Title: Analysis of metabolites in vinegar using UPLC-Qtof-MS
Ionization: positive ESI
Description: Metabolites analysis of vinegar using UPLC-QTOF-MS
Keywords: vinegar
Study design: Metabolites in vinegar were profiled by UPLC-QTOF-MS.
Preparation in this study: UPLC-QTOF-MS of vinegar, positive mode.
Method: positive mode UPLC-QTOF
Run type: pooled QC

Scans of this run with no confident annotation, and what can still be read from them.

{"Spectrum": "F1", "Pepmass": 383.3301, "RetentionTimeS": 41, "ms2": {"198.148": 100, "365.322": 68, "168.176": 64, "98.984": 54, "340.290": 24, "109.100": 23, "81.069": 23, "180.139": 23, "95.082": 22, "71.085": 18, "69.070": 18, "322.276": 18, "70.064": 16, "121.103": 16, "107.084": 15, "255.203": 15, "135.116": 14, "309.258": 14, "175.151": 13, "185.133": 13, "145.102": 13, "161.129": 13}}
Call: Neutral losses: H2O to 365.322. By mass alone: 168.176 C11H22N+, 71.085 C5H11+, 70.064 C4H8N+, 69.070 C5H9+.

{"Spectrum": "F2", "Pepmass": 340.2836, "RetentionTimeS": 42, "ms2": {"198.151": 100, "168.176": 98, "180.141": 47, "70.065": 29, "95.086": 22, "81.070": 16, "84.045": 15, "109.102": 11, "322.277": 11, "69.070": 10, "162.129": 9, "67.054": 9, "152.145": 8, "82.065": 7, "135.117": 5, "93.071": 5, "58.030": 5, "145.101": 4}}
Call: Ion formula C20H38NO3+; adduct and structure open.

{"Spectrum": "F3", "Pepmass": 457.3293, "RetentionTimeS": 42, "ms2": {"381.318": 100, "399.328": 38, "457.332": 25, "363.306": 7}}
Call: Ranked ion formulas (unconfirmed): C26H49O4S+ (score 0.13, explains 84%).

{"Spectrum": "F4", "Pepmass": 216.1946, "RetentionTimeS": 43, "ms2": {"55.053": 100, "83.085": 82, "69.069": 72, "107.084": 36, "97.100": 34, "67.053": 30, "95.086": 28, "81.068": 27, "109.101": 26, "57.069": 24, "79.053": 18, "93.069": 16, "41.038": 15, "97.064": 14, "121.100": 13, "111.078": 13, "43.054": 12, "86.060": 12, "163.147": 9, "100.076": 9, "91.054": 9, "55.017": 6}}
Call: Ranked ion formulas (unconfirmed): C12H26NO2+ (score 0.67, explains 97%). Assuming C12H26NO2+: peaks explained: 163.147 C12H19+, 121.100 C9H13+, 109.101 C8H13+, 107.084 C8H11+, 97.100 C7H13+, 97.064 C6H9O+, 95.086 C7H11+, 93.069 C7H9+, 91.054 C7H7+, 83.085 C6H11+, 81.068 C6H9+, 79.053 C6H7+, 69.069 C5H9+, 67.053 C5H7+, 57.069 C4H9+, 55.053 C4H7+, 55.017 C3H3O+, 43.054 C3H7+, 41.038 C3H5+.

{"Spectrum": "F5", "Pepmass": 436.2805, "RetentionTimeS": 43, "ms2": {"155.010": 100, "265.253": [44, "C18H33O+"], "247.243": [17, "C18H31+"], "98.983": [10, "H4O4P+"], "135.116": [9, "C10H15+"], "95.084": [8, "C7H11+"], "121.100": [7, "C9H13+"], "109.100": [7, "C8H13+"], "81.069": [5, "C6H9+"], "97.100": [5, "C7H13+"], "83.084": [5, "C6H11+"], "149.132": [5, "C11H17+"]}}
Call: Tentative composition C21H43NO6P+.

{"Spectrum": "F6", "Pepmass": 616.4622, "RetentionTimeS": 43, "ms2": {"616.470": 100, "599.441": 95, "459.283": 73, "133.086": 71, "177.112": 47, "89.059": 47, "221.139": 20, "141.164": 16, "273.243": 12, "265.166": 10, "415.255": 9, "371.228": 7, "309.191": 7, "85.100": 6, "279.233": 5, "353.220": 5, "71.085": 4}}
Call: Neutral losses: NH3 to 599.441. By mass alone: 141.164 C10H21+, 89.059 C4H9O2+, 85.100 C6H13+.

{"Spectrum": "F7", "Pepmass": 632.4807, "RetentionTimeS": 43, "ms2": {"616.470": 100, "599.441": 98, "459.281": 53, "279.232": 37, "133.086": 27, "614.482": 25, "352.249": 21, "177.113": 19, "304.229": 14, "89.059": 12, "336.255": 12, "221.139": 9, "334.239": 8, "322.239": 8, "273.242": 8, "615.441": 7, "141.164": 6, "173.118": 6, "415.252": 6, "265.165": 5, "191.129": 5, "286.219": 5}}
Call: Ranked ion formulas (unconfirmed): C33H66N3O8+ (score 0.18, explains 89%). By mass alone: 141.164 C10H21+, 89.059 C4H9O2+.

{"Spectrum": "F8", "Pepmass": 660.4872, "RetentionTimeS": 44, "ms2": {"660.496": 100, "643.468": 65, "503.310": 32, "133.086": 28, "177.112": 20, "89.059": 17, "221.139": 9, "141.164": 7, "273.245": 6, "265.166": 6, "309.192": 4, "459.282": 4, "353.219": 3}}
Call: By mass alone: 141.164 C10H21+, 89.059 C4H9O2+.
